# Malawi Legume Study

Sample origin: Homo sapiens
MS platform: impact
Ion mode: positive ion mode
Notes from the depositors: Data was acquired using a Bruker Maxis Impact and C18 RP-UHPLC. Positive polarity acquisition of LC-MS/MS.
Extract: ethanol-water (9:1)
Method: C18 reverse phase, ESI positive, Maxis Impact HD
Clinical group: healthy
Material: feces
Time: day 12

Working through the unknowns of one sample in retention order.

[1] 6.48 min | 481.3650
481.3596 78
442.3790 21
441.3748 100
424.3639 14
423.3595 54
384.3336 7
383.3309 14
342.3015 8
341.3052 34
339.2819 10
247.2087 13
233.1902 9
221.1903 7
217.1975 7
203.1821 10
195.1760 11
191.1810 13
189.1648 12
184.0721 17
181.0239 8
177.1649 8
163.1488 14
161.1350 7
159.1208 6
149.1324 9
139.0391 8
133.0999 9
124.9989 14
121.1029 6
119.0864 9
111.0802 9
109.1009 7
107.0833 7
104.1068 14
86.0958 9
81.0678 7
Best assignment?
Low-mass fragments fit 149.1324 C11H17+, 139.0391 C7H7O3+, 111.0802 C7H11O+, 104.1068 C5H14NO+, 86.0958 C5H12N+.

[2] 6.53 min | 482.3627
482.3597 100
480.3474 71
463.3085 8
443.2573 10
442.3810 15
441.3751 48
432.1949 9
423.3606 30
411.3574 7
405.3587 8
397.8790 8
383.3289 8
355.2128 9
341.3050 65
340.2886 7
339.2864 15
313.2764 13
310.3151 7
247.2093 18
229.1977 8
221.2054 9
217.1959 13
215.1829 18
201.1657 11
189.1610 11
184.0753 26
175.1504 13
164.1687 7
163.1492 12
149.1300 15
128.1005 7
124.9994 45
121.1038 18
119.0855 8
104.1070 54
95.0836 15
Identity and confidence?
Composition C24H53NO6P+; not identified further. A better scan would help confirm this.

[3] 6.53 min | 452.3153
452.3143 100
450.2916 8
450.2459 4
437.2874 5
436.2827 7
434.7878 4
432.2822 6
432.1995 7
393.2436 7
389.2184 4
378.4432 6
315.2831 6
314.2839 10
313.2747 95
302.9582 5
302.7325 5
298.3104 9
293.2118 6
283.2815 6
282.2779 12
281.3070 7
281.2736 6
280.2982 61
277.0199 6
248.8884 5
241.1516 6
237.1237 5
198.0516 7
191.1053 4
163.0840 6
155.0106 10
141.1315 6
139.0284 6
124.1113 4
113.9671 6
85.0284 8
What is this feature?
Tentative composition C22H47NO6P+. Class: Glycerophospholipids.
Chance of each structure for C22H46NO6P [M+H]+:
  CCCCCCCCCCCCCCCC(=O)OCC(O)COP(C)(=O)OCCN (32%)
  other (68%)

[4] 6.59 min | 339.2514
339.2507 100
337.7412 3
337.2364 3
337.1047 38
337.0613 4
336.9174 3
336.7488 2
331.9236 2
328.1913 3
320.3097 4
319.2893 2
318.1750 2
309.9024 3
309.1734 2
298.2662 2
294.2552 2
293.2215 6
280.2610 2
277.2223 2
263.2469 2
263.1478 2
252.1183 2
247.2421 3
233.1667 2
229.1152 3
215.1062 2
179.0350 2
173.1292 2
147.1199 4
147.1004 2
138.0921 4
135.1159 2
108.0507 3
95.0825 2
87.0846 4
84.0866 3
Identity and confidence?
Tentative composition C18H36NaO4+. A better scan would help confirm this.

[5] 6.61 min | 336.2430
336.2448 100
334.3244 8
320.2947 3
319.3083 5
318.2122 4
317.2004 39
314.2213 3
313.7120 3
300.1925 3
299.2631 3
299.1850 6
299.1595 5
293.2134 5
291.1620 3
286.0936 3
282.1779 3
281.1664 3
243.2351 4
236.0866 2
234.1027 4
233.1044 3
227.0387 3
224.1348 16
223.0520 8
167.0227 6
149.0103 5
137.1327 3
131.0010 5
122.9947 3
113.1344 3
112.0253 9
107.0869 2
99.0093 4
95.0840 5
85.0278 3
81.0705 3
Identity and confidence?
Low-mass fragments fit 137.1327 C10H17+, 85.0278 C4H5O2+.

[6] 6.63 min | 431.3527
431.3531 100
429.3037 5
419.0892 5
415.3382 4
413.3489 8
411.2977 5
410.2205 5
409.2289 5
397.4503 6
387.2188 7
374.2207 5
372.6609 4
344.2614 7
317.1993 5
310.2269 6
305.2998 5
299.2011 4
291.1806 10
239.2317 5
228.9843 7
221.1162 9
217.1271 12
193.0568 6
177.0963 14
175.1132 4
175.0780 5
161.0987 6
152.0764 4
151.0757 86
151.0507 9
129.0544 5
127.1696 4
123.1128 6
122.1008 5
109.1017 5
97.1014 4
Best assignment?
Tentative composition C28H47O3+.

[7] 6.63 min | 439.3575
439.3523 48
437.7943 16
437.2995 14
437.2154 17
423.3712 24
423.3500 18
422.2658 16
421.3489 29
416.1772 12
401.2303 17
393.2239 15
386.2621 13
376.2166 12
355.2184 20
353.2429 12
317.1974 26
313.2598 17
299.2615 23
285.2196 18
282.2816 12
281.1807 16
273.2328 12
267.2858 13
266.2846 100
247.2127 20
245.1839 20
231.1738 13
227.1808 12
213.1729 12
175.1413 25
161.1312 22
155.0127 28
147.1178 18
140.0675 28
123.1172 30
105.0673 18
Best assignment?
Tentative composition C30H47O2+. Much of the strong signal is not assigned to this ion.

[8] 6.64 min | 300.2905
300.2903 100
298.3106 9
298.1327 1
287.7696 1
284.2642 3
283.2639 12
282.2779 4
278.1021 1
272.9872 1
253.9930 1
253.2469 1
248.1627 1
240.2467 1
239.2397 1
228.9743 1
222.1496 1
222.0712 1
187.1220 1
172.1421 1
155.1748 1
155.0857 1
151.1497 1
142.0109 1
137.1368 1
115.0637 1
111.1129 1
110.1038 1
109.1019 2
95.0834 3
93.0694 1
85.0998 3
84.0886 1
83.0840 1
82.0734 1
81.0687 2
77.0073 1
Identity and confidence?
Precursor loses NH3 to 283.2639, H2O to 282.2779. [M+H]+ of C18H37NO2; probably Palmitoylethanolamide, CCCCCCCCCCCCCCCC(=O)NCCO or a near isomer.

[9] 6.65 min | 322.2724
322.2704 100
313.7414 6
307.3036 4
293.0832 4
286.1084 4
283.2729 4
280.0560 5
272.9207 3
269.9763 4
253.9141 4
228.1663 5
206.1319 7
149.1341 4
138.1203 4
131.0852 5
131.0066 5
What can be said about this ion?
Composition C18H37NNaO2+; not identified further. Another ion of the same compound would help confirm this.

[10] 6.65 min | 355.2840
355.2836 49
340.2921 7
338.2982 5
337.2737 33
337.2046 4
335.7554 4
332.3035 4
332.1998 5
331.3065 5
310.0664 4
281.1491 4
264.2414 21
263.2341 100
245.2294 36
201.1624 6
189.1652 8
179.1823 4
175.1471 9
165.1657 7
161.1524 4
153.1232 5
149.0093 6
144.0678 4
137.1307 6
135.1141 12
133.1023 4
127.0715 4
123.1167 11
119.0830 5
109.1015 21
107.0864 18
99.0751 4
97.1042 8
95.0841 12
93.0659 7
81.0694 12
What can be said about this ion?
Precursor loses H2O to 337.2737. Composition C21H39O4+; not identified further.

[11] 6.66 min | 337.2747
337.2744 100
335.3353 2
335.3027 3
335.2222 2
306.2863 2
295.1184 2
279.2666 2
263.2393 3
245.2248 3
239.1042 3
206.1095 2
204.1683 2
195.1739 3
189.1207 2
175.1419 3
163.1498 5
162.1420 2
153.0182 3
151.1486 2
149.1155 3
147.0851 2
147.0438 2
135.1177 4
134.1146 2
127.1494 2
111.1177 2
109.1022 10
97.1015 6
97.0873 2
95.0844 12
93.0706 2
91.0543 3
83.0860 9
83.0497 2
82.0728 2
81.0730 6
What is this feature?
Composition C21H37O3+; not identified further. May be an in-source fragment.

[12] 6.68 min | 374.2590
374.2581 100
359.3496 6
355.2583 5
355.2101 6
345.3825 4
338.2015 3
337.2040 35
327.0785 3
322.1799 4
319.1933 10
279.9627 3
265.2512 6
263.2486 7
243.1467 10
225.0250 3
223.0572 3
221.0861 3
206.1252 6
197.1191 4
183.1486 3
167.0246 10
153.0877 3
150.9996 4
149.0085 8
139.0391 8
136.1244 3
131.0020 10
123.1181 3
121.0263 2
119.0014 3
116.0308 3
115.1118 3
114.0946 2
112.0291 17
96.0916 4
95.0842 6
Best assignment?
Low-mass fragments fit 139.0391 C7H7O3+, 115.1118 C7H15O+.

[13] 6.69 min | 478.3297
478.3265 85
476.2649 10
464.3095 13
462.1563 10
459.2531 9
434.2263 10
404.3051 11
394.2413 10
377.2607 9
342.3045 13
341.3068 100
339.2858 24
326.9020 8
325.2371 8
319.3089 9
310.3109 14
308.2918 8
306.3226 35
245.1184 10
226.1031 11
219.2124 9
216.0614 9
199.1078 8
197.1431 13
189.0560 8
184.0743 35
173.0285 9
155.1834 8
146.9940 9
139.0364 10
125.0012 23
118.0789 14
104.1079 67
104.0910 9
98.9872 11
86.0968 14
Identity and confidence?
Tentative composition C24H49NO6P+.

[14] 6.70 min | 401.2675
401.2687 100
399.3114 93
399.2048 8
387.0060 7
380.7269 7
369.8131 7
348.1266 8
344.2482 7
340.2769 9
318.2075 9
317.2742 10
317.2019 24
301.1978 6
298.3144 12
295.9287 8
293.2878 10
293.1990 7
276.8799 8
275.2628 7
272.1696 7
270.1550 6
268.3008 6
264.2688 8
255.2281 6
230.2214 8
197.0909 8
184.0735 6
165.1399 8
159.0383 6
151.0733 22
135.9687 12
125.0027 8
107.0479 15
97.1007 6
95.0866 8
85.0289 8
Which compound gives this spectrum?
Low-mass fragments fit 97.1007 C7H13+, 85.0289 C4H5O2+.

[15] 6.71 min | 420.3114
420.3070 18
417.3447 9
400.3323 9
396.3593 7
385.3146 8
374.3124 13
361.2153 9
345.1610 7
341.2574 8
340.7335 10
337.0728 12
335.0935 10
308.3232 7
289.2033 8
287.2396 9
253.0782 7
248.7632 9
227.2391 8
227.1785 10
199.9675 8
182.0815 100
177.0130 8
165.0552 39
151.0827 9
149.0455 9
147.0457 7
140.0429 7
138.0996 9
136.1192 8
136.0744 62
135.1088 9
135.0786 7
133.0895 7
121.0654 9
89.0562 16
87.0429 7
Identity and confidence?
[M+H]+ of C25H41NO4; probably Tyr-C16:0, CCCCCCCCCCCCCCCC(=O)NC(Cc1ccc(O)cc1)C(=O)O or a near isomer. Class: Carboxylic acids and derivatives.
Chance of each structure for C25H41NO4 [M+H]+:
  Tyr-C16:0, CCCCCCCCCCCCCCCC(=O)NC(Cc1ccc(O)cc1)C(=O)O (30%)
  ethyl 3-(4-hydroxyphenyl)-2-(tetradecanoylamino)propanoate, CCCCCCCCCCCCCC(=O)NC(Cc1ccc(O)cc1)C(=O)OCC (5%)
  other (65%)

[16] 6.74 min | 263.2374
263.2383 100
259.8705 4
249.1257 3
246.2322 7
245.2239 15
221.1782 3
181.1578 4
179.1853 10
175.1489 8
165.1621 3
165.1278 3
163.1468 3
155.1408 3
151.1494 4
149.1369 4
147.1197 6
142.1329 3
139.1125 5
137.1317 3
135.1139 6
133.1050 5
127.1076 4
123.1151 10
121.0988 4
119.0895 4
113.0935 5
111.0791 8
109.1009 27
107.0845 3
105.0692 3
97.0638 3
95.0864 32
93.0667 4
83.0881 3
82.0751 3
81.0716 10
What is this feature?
Low-mass fragments fit 165.1278 C11H17O+, 137.1317 C10H17+, 109.1009 C8H13+, 105.0692 C8H9+.
